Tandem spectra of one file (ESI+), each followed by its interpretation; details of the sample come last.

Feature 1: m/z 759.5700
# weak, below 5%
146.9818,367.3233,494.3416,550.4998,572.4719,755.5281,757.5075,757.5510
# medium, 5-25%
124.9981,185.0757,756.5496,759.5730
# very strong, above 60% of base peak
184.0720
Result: A weak lead: PC 34:2, C42H80NO8P, [M+H]+. The selected precursor is its M+1 isotope peak. (p = 0.50). Elutes at 11.3 min.

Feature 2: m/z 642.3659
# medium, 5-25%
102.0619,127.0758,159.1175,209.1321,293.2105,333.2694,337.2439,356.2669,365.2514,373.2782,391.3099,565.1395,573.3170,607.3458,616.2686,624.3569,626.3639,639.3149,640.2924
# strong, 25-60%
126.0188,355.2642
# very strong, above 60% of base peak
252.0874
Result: Ion formula probably C33H56NO9S+. This scan alone may not settle the call. (p = 0.70). Elutes at 5.3 min.
Peak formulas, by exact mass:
- m/z 624.3569 C33H54NO8S+ loss of H2O
- m/z 209.1321 C16H17+
- m/z 127.0758 C7H11O2+
- m/z 126.0188 C5H4NO3+

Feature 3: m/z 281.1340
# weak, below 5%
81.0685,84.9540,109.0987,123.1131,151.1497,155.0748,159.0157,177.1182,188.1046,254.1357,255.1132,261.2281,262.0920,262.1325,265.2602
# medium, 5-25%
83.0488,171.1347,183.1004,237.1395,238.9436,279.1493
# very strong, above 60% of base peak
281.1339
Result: Ion formula probably C13H22NaO5+. Another ion of the same compound would help confirm this. Elutes at 5.3 min.

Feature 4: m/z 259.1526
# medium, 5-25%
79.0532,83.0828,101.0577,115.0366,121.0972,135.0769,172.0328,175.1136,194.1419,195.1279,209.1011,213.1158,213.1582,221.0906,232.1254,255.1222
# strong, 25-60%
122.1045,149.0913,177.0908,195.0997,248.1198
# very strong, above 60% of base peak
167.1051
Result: Likely formula C13H22O5 ([M+H]+, ion C13H23O5+). Much of the strong signal is not assigned to this ion. Elutes at 5.3 min.

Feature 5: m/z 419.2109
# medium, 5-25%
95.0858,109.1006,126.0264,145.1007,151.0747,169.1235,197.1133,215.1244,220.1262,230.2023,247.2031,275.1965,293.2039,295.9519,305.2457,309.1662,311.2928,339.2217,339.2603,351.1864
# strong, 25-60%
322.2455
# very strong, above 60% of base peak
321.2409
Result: Low-mass fragments fit 145.1007 C11H13+, 95.0858 C7H11+. Elutes at 6.0 min.

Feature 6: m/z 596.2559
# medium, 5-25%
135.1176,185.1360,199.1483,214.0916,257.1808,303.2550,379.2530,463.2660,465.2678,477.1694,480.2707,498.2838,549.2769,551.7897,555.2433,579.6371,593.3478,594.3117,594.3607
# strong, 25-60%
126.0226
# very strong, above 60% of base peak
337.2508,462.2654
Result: Ion formula probably C26H46NO10S2+. Class: Steroids and steroid derivatives. (p = 0.59). Elutes at 5.8 min.
Peak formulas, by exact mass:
- m/z 498.2838 C26H44NO6S+ loss of H2O4S
- m/z 477.1694 C25H33O5S2+
- m/z 214.0916 C6H16NO7+
- m/z 185.1360 C11H21S+
- m/z 135.1176 C10H15+
- m/z 126.0226 C2H8NO3S+
Structure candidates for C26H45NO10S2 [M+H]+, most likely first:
- 3-Sulfocholyltaurine, CC(CCC(=O)NCCS(=O)(=O)O)C1CCC2C3C(O)CC4CC(OS(=O)(=O)O)CCC4(C)C3CC(O)C12C, p=20%
- CC(CCC(=O)NCCS(=O)(=O)O)C1CCC2C3C(OS(=O)(=O)O)C(O)C4CC(O)CCC4(C)C3CCC12C, p=5%
- CC(CCC(=O)NCCS(=O)(=O)O)C1CCC2C3C(OS(=O)(=O)O)CC4CC(O)CCC4(C)C3CC(O)C12C, p=5%
- something else, p=70%

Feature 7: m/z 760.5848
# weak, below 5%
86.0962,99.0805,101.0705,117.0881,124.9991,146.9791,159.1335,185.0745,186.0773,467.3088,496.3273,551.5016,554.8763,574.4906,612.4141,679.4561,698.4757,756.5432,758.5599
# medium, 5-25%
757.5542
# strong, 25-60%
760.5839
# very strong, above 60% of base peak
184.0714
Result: Likely formula C42H82NO8P ([M+H]+, ion C42H83NO8P+). Class: Glycerophospholipids. (p = 0.92). Elutes at 14.7 min.
Peak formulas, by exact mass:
- m/z 760.5839 C42H83NO8P+ precursor
- m/z 184.0714 C5H15NO4P+

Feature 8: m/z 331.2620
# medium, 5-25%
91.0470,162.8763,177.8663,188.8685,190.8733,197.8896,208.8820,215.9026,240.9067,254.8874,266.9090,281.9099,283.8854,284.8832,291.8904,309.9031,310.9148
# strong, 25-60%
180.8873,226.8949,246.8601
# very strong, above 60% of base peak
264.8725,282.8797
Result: Ion formula probably C20H36NaO2+. Another ion of the same compound would help confirm this. Much of the strong signal is not assigned to this ion. Elutes at 15.0 min.

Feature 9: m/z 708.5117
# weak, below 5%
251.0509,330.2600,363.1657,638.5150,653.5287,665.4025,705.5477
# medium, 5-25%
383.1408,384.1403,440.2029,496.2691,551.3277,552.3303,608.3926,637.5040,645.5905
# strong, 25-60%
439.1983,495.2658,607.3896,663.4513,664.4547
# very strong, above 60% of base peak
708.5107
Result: Neutral losses: C2H7N to 663.4513. Formula candidates: C37H75NO9P+ (91% of fragment height). Elutes at 13.9 min.

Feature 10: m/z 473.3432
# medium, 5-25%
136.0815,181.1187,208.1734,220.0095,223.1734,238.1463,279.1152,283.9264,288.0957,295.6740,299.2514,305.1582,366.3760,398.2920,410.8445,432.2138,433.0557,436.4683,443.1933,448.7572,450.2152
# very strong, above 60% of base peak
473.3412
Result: Not annotated. Elutes at 8.6 min.

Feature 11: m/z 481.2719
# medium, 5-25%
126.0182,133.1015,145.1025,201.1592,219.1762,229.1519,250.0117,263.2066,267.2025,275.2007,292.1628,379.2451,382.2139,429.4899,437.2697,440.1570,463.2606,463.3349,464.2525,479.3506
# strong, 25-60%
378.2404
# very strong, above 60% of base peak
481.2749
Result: Neutral losses: H2O to 463.2606. Low-mass fragments fit 126.0182 C5H4NO3+. Elutes at 6.6 min.

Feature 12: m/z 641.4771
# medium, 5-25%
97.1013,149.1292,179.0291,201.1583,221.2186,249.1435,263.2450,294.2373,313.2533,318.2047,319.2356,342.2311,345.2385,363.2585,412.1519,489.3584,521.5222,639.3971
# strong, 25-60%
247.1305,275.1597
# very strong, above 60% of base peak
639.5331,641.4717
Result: Low-mass fragments fit 97.1013 C7H13+. Elutes at 13.0 min.

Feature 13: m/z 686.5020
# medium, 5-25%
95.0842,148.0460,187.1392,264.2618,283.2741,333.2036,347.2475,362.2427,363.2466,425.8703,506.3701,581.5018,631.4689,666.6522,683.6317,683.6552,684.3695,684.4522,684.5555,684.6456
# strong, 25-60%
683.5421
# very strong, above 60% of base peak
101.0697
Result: Low-mass fragments fit 101.0697 C4H9N2O+. Elutes at 13.8 min.

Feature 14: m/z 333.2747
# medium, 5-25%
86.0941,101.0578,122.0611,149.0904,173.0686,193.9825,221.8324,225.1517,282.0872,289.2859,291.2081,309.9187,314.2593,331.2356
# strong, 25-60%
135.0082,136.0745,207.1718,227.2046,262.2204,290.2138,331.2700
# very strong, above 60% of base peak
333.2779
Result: Ion formula probably C20H38NaO2+. Another ion of the same compound would help confirm this. Much of the strong signal is not assigned to this ion. Elutes at 5.4 min.

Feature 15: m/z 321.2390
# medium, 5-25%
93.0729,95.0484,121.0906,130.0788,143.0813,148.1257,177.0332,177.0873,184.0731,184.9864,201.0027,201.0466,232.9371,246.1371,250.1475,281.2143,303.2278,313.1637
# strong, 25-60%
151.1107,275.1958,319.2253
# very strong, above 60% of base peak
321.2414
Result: Neutral losses: H2O to 303.2278, C2H6O to 275.1958. Elutes at 6.3 min.

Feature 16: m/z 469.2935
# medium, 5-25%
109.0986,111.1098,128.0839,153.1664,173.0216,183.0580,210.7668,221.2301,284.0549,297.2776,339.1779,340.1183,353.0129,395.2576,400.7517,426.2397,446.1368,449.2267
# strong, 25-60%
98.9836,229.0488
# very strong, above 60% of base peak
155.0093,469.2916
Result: Likely the lipid LPG O-16:1 (C22H45O8P, [M+H]+). This scan alone may not settle the call. (p = 0.86). Elutes at 8.3 min.
Peak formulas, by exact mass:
- m/z 469.2916 C22H46O8P+ precursor
- m/z 297.2776 C19H37O2+
- m/z 155.0093 C3H8O5P+
- m/z 98.9836 H4O4P+

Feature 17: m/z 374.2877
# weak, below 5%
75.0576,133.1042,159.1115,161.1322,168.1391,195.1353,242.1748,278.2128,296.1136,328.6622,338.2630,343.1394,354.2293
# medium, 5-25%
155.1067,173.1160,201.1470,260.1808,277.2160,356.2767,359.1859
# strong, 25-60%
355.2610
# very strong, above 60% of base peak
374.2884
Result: Neutral losses: H2O to 356.2767, 2 H2O to 338.2630. Low-mass fragments fit 168.1391 C10H18NO+. Elutes at 5.1 min.

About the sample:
Sample origin: Mus musculus
Acquired on: maXis
Preparation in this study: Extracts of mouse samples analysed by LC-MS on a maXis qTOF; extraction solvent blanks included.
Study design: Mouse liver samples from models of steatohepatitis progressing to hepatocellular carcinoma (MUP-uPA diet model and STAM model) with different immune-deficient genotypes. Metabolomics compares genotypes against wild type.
Genotype: wild type
Model: MUP-uPA
Dataset: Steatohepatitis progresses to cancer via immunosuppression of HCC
Tags: HCC, NAFLD, NASH
